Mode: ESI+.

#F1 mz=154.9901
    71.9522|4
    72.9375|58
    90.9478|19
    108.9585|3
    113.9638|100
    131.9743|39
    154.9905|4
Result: Reads as inorganic or metal-containing ion. Elutes at 442 s.

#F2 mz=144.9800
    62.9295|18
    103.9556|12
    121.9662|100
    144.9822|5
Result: Reads as inorganic or metal-containing ion. A better scan would help confirm this. Elutes at 430 s.

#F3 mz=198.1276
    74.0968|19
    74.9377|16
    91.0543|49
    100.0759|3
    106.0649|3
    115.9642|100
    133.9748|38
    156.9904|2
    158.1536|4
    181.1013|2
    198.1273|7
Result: Ion formula C14H16N+; adduct and structure open. Much of the strong signal is not assigned to this ion. Elutes at 438 s.

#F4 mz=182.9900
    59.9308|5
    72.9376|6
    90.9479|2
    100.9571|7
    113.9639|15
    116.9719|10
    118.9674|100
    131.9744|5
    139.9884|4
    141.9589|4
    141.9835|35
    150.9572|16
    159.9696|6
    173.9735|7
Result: Reads as inorganic or metal-containing ion. Elutes at 423 s.

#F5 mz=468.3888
    57.0705|10 [C4H9+]
    70.0657|30
    71.0860|11 [C5H11+]
    85.1017|7 [C6H13+]
    89.0598|100
    111.1173|5 [C8H15+]
    133.0857|41
    170.1375|6
    177.1130|11
    193.8687|6
    283.1758|10 [C12H27O7+]
    308.2957|9
    314.8296|5
    451.3652|7 [C24H51O7+]
Result: Ion formula probably C24H54NO7+. Elutes at 427 s.

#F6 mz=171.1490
    55.0547|3
    72.0447|53 [C3H6NO+]
    72.9375|4
    83.0857|11 [C6H11+]
    88.9527|11
    89.0710|90 [C3H9N2O+]
    90.9476|4
    100.1118|4 [C6H14N+]
    116.9721|5
    125.9608|3
    130.9665|11
    143.0856|3
    148.9772|23
    171.1494|100 [C9H19N2O+ (precursor)]
Result: [M+H]+ of C9H18N2O; best candidate, uncertain: 3-Cyclohexyl-1,1-dimethylurea, CN(C)C(=O)NC1CCCCC1. Elutes at 421 s.
Ranked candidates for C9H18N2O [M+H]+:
  0.58 3-Cyclohexyl-1,1-dimethylurea, CN(C)C(=O)NC1CCCCC1
  0.42 not listed

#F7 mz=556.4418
    57.0704|24 [C4H9+]
    71.0858|22 [C5H11+]
    73.0650|6 [C4H9O+]
    80.9480|10
    85.1014|11 [C6H13+]
    89.0598|100 [C4H9O2+]
    133.0861|56 [C6H13O3+]
    158.9647|5
    165.9115|5
    177.1118|11 [C8H17O4+]
    216.9227|9
    228.9097|5
    231.9424|5
    534.2168|5
Result: Likely Octaethylene glycol monododecyl ether, CCCCCCCCCCCCOCCOCCOCCOCCOCCOCCOCCOCCO or a close isomer (C28H58O9, [M+NH4]+). Likely class: Organooxygen compounds. Elutes at 423 s.
Ranked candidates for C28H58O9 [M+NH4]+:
  0.73 Octaethylene glycol monododecyl ether, CCCCCCCCCCCCOCCOCCOCCOCCOCCOCCOCCOCCO
  0.27 not listed

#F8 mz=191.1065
    111.0441|2 [C6H7O2+]
    121.1012|1 [C9H13+]
    135.0805|6 [C9H11O+]
    145.1016|6 [C11H13+]
    149.0234|22
    149.0450|4
    149.0962|2 [C10H13O+]
    150.0271|5
    163.1121|14 [C11H15O+]
    167.0551|8
    169.0341|6
    173.0961|10 [C12H13O+]
    176.0836|8 [C11H12O2+•]
    191.1067|100 [C12H15O2+ (precursor)]
Result: Ion formula probably C12H15O2+. A better scan would help confirm this. Elutes at 408 s.

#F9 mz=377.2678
    74.0899|5
    76.0554|5
    81.0699|5 [C6H9+]
    89.1131|6
    137.8766|6
    151.0755|100 [C9H11O2+]
    152.0802|7
    169.8359|6
    191.1076|24 [C12H15O2+]
    205.1212|7
    336.3425|7
    377.2677|32 [C23H37O4+ (precursor)]
Result: Ion formula probably C23H37O4+. A better scan would help confirm this. Elutes at 408 s.
Ranked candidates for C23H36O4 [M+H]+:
  0.35 9'-Carboxy-gamma-chromanol, Cc1c(O)cc2c(c1C)OC(C)(CCCC(C)CCCC(C)C(=O)O)CC2
  0.12 3-decyl-4-[2-(3,4-dimethoxyphenyl)ethyl]oxetan-2-one, CCCCCCCCCCC1C(=O)OC1CCc1ccc(OC)c(OC)c1
  0.04 COc1cc(C)cc2c1CCC(C)(CCC1C(C)(C)CCCC1(O)CO)O2
  0.49 not listed

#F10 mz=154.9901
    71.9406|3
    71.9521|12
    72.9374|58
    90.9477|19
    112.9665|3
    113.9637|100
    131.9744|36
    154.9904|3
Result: Reads as inorganic or metal-containing ion. Elutes at 408 s.

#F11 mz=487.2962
    89.0597|1
    352.2245|1 [C21H31NNaO2+]
    419.2547|2
    469.2845|1 [C26H42N2NaO2S+]
    487.2977|100 [C26H44N2NaO3S+ (precursor)]
Result: C26H44N2NaO3S+; most likely C26H44N2O3S as [M+Na]+. No structure assigned. Likely class: Carboxylic acids and derivatives. Another ion of the same compound would help confirm this. Elutes at 412 s.

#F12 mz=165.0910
    67.0546|6 [C5H7+]
    83.0605|1
    100.0244|2
    107.0604|5
    109.1011|9 [C8H13+]
    115.9642|4
    119.0857|6 [C9H11+]
    122.0724|3
    124.0866|5
    137.0961|33 [C9H13O+]
    138.0997|1
    142.9669|19
    148.0867|6
    165.0911|100 [C10H13O2+ (precursor)]
Result: C10H13O2+; most likely C10H12O2 as [M+H]+. No structure assigned. Elutes at 426 s.
Ranked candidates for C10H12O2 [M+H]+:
  0.37 Duroquinone, CC1=C(C)C(=O)C(C)=C(C)C1=O
  0.04 CC1=C2CCC(C)C=C2OC1=O
  0.59 not listed

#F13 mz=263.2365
    57.0705|26 [C4H9+]
    67.0547|38 [C5H7+]
    71.0859|22 [C5H11+]
    81.0701|64 [C6H9+]
    95.0857|63 [C7H11+]
    107.0854|21 [C8H11+]
    109.1013|42 [C8H13+]
    121.1011|25 [C9H13+]
    123.1165|27 [C9H15+]
    133.1013|29 [C10H13+]
    147.1172|21 [C11H15+]
    161.1328|21 [C12H17+]
    245.2264|65 [C18H29+]
    263.2367|100 [C18H31O+ (precursor)]
Result: Ion formula C18H31O+; adduct and structure open. Likely class: Fatty Acyls. Elutes at 429 s.

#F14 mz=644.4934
    57.0705|28 [C4H9+]
    71.0859|14 [C5H11+]
    84.0419|6
    85.1012|7 [C6H13+]
    87.0444|8 [C4H7O2+]
    89.0598|100 [C4H9O2+]
    127.9748|6
    133.0863|44 [C6H13O3+]
    260.2156|6
    575.0016|7
Result: [M+NH4]+ of C32H66O11; a weak lead is CCCCCCCCCCCCOCCOCCOCCOCCOCCOCCOCCOCCOCCOCCO or something close to it. Likely class: Organooxygen compounds. Elutes at 421 s.
Ranked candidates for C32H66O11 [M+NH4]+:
  0.51 CCCCCCCCCCCCOCCOCCOCCOCCOCCOCCOCCOCCOCCOCCO
  0.49 not listed

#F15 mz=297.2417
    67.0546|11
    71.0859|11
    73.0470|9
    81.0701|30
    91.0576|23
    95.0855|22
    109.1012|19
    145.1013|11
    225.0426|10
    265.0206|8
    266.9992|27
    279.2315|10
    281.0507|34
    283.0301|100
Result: Ion formula probably C18H33O3+. Much of the strong signal is not assigned to this ion. Elutes at 406 s.

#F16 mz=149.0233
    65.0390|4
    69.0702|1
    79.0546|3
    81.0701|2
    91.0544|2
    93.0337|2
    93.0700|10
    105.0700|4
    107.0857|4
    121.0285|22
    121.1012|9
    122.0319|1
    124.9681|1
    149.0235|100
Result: Ion formula C8H5O3+; adduct and structure open. Elutes at 407 s.

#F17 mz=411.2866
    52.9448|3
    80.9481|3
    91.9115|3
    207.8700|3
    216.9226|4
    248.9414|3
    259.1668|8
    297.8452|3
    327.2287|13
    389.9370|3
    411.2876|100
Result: Ion formula probably C25H40NaO3+. A better scan would help confirm this. Elutes at 441 s.

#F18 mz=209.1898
    69.0703|100 [C5H9+]
    81.0701|38 [C6H9+]
    83.0857|34 [C6H11+]
    84.9598|31
    93.0700|30 [C7H9+]
    95.0856|57 [C7H11+]
    97.1013|34 [C7H13+]
    107.0857|30 [C8H11+]
    109.1013|60 [C8H13+]
    117.9596|77
    121.1012|41 [C9H13+]
    135.1168|58 [C10H15+]
    191.1799|75 [C14H23+]
    209.1902|99 [C14H25O+ (precursor)]
Result: Tentatively the lipid FA 14:1 (C14H26O2, [M+H-H2O]+). Elutes at 418 s.

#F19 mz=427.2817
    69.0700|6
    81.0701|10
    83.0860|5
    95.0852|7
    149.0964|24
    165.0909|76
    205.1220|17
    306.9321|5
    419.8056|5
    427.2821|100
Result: Tentative formulas, best first: C20H44O7P+, score 0.56; C25H40NaO4+, score 0.12; C22H39N2O6+, score 0.08. If right, neutral C20H43O7P, [M+H]+. Assuming C20H44O7P+: assigned ions: 205.1220 C13H17O2+, 165.0909 C10H13O2+, 149.0964 C10H13O+, 95.0852 C7H11+, 83.0860 C6H11+, 81.0701 C6H9+, 69.0700 C5H9+. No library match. Elutes at 428 s.

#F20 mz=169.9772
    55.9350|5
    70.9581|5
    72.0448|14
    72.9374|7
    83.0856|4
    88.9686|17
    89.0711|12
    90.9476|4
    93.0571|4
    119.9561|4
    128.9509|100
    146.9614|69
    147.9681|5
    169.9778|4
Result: Reads as inorganic or metal-containing ion. Elutes at 440 s.

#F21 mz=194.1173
    58.0656|19 [C3H8N+]
    69.0703|5 [C5H9+]
    71.9522|10
    81.0702|5 [C6H9+]
    83.0858|4 [C6H11+]
    95.0854|6 [C7H11+]
    97.1013|5 [C7H13+]
    111.9684|5
    112.9785|5
    130.9889|4
    135.0441|56 [C8H7O2+]
    135.1167|5 [C10H15+]
    177.1639|7
    194.1177|100 [C11H16NO2+ (precursor)]
Result: C11H16NO2+; most likely C11H15NO2 as [M+H]+. No structure assigned. Elutes at 417 s.

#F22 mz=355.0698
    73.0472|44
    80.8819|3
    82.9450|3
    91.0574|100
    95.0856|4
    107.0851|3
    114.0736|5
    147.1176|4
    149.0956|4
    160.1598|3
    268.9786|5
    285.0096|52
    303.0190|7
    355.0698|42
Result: Reads as siloxane background ion. Elutes at 407 s.

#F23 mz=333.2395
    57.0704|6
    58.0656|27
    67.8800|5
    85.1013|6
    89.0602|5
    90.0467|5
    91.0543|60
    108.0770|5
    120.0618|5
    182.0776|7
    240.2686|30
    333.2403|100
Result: Ion formula C19H34NaO3+; adduct and structure open. Another ion of the same compound would help confirm this. Elutes at 423 s.

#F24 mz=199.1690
    55.0548|49 [C4H7+]
    57.0704|31 [C4H9+]
    69.0702|96 [C5H9+]
    74.0967|97
    81.0700|34 [C6H9+]
    83.0857|100 [C6H11+]
    91.0544|42 [C7H7+]
    97.1013|61 [C7H13+]
    100.0757|30
    107.0857|52 [C8H11+]
    117.9597|60
    121.1012|32 [C9H13+]
    158.1543|27
    163.1480|69 [C12H19+]
Result: [M+H]+ of C12H22O2; a weak lead is 5-Dodecanolide, CCCCCCCC1CCCC(=O)O1 or something close to it. Elutes at 418 s.
Ranked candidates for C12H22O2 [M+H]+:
  0.28 5-Dodecanolide, CCCCCCCC1CCCC(=O)O1
  0.08 gamma-Dodecalactone, CCCCCCCCC1CCC(=O)O1
  0.05 5-heptyl-3-methyloxolan-2-one, CCCCCCCC1CC(C)C(=O)O1
  0.05 7-Hexyloxepan-2-one, CCCCCCC1CCCCC(=O)O1
  0.54 not listed

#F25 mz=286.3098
    58.0657|43 [C3H8N+]
    62.0606|18 [C2H8NO+]
    73.0602|4
    132.9298|4
    139.8766|5
    248.2310|5
    286.3105|100 [C18H40NO+ (precursor)]
Result: Ion formula probably C18H40NO+. Elutes at 407 s.

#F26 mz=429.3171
    69.0703|1 [C5H9+]
    107.0856|3 [C8H11+]
    109.1015|1
    115.0366|33 [C3H8NaO3+]
    149.0964|11 [C10H13O+]
    151.0754|3 [C9H11O2+]
    177.0913|1
    289.2156|2
    305.2471|2 [C20H33O2+]
    307.2265|1
    337.2714|2 [C19H38NaO3+]
    393.3169|1
    411.3261|6
    429.3197|100 [C22H46NaO6+ (precursor)]
Result: Ion formula C22H46NaO6+; adduct and structure open. A better scan would help confirm this. Elutes at 410 s.

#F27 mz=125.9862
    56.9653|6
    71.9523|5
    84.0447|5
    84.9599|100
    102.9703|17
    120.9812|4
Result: Likely calcium adduct ion: CaC3H4NO2+. Elutes at 434 s.

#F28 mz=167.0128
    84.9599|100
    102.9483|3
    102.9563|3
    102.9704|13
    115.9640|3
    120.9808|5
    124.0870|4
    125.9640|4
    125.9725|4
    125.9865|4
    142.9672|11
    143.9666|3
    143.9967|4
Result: Reads as inorganic or metal-containing ion. Elutes at 443 s.

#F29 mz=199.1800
    74.0968|100 [C4H12N+]
    76.9332|5
    90.9767|64
    91.0543|52 [C7H7+]
    92.0576|6
    100.0759|28 [C5H10NO+]
    115.9641|9
    116.9619|16
    117.9594|59
    134.9725|8
    135.9702|9
    158.1541|31 [C9H20NO+]
    191.1353|4
    199.1803|38 [C11H23N2O+ (precursor)]
Result: Ion formula probably C11H23N2O+. Likely class: Organic carbonic acids and derivatives. Elutes at 422 s.

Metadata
Organism: Rattus norvegicus
Acquired on: Q Exactive
Preparation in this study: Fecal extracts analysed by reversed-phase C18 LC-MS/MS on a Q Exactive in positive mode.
Material: feces
Setting: chronic disruption of rhythms
Treatment: prebiotic diet
Title: ONR Primary - Rat - fecal
